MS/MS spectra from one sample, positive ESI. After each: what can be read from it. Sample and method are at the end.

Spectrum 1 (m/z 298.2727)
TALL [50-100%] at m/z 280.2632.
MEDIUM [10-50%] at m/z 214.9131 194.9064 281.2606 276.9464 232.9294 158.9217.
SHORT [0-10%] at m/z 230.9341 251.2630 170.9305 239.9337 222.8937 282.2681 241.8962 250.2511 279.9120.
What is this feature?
Mass differences fit H2O to 280.2632. Formula candidates: C18H36NO2+ 0.69. The first would be C18H35NO2 as [M+H]+. Under C18H36NO2+: fragment formulas: 280.2632 C18H34NO+, 250.2511 C17H32N+. Eluted at 475 s.

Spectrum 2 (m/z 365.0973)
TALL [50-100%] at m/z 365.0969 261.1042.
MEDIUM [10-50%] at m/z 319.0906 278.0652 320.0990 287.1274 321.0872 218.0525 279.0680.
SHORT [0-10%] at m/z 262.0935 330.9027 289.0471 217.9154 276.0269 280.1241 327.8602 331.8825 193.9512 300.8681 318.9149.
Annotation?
Mass differences fit CH2O2 to 319.0906. Formula candidates: C17H21N2O3S2+ 0.53. The first would be C17H20N2O3S2 as [M+H]+. Under C17H21N2O3S2+: peaks explained: 319.0906 C16H19N2OS2+, 289.0471 C14H13N2OS2+. Eluted at 493 s.

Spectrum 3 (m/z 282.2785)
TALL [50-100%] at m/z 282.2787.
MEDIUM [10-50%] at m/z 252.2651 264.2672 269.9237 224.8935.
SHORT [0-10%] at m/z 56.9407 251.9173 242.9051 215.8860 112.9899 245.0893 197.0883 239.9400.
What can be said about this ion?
Best ion formula, uncertain: C18H36NO+. Eluted at 504 s.

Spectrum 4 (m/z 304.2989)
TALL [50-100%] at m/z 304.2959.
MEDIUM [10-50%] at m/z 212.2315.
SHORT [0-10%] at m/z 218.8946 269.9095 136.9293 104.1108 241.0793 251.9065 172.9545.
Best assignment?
Best ion formula, uncertain: C21H38N+. Eluted at 526 s.

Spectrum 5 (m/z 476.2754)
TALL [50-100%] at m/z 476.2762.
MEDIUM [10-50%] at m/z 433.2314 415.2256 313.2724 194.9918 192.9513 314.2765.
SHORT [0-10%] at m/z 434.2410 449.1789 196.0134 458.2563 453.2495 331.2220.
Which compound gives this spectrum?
Likely the lipid LPE 16:0 (C21H44NO7P, [M+Na]+). (p = 0.72). Eluted at 545 s.
Peaks:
- 476.2762 C21H44NNaO7P+ (precursor)
- 433.2314 C19H39NaO7P+
- 415.2256 C19H37NaO6P+
- 313.2724 C19H37O3+

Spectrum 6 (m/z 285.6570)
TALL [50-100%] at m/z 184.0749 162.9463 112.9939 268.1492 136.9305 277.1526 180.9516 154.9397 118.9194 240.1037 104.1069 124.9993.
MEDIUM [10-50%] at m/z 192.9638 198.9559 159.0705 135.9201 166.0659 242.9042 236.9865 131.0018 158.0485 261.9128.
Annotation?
Not annotated. Eluted at 555 s.

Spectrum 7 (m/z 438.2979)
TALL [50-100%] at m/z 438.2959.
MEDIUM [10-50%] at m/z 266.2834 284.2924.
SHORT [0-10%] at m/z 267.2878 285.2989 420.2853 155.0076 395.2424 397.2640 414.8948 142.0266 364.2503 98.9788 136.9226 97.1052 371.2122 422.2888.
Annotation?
A weak lead: LPE O-16:1, C21H44NO6P, [M+H]+. Another ion of the same compound would help confirm this. (p = 0.59). Eluted at 561 s.
Peaks:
- 438.2959 C21H45NO6P+ (precursor)
- 420.2853 C21H43NO5P+
- 284.2924 C18H38NO+
- 266.2834 C18H36N+
- 142.0266 C2H9NO4P+

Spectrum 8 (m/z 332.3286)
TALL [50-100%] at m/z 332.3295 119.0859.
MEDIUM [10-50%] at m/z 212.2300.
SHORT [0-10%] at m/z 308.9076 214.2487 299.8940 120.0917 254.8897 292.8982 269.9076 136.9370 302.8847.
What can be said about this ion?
Formula candidates: C23H42N+ 0.21. Eluted at 562 s.

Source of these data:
Study organism: Mus musculus
MS platform: maXis 4G
Run details: material: lung tissue; clinical group: diseased lung
Study: Subset of metabolome from diseased human lung for protocol example
Keywords: diseased human lung metabolome
